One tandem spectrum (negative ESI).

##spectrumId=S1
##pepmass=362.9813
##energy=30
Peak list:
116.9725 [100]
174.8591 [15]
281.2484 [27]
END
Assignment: Likely salt cluster ion: C8H12O8ClNa4-. A better scan would help confirm this. Confidence 0.90. tR 1519 s.

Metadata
Instrument: Thermo Orbitrap ID-X Tribrid
Sample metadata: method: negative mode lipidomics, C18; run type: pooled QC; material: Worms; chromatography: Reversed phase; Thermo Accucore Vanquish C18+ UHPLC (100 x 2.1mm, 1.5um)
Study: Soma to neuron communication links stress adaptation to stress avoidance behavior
